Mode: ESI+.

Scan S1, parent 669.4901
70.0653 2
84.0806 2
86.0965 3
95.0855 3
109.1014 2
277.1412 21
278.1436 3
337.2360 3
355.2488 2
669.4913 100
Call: Low-mass fragments fit 109.1014 C8H13+, 95.0855 C7H11+, 86.0965 C5H12N+, 84.0806 C5H10N+, 70.0653 C4H8N+. Often a marker: 86.0965 (leucine or isoleucine immonium); isomers are possible. Ranked ion formulas (unconfirmed): C35H71N2NaO6P+, score 0.09. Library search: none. Observed at 297 s.

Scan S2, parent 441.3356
81.0701 12 C6H9+
95.0855 13 C7H11+
97.1012 14 C7H13+
98.9842 40
109.1011 14 C8H13+
149.0961 16 C10H13O+
151.0754 37 C9H11O2+
155.0104 100
191.1063 13 C12H15O2+
235.1694 12 C15H23O2+
Call: Ion formula C29H45O3+; adduct and structure open. This scan alone may not settle the call. Observed at 305 s.

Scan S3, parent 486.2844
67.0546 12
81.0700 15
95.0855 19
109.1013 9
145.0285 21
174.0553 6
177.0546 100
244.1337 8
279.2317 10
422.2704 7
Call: Ranked ion formulas (unconfirmed): C28H40NO6+, score 0.76. If C28H40NO6+: peaks explained: 422.2704 C27H36NO3+, 279.2317 C18H31O2+, 244.1337 C15H18NO2+, 177.0546 C10H9O3+, 174.0553 C10H8NO2+, 145.0285 C9H5O2+, 109.1013 C8H13+, 95.0855 C7H11+, 81.0700 C6H9+, 67.0546 C5H7+. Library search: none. Observed at 307 s.

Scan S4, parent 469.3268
81.0702 8 C6H9+
83.0858 8 C6H11+
95.0853 9 C7H11+
97.1009 9 C7H13+
98.9842 28
104.1070 13
155.0105 74
173.0206 10 C8H6NaO3+
229.0473 10 C11H10NaO4+
469.3308 100 C28H46NaO4+ (precursor)
Call: Ion formula probably C28H46NaO4+. Another ion of the same compound would help confirm this. Observed at 307 s.

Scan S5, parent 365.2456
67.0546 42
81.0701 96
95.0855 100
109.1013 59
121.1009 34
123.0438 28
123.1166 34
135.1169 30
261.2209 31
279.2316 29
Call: Low-mass fragments fit 135.1169 C10H15+, 123.1166 C9H15+, 121.1009 C9H13+, 109.1013 C8H13+, 95.0855 C7H11+, 81.0701 C6H9+, 67.0546 C5H7+. Ranked ion formulas (unconfirmed): C25H33O2+, score 0.45; C18H38O5P+, score 0.13. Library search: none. Observed at 308 s.

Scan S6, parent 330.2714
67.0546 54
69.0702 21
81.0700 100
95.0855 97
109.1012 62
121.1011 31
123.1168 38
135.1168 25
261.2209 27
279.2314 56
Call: Ion formula probably C19H37O4+. What was isolated is the M+1 isotope of that ion. Observed at 309 s.

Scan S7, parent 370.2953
60.0448 26 C2H6NO+
67.0546 9 C5H7+
81.0700 19 C6H9+
95.0855 22 C7H11+
109.1012 12 C8H13+
121.1012 8 C9H13+
123.1168 6 C9H15+
149.0961 18 C10H13O+
328.2841 18 C19H38NO3+ loss of C2H2O
370.2951 100 C21H40NO4+ (precursor)
Call: Ion formula probably C21H40NO4+. Observed at 309 s.

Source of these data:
Sample origin: Mus musculus
Acquired on: Q Exactive
Sample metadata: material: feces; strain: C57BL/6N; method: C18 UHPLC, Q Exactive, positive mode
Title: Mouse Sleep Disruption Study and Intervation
Keywords: Sleep Disruption
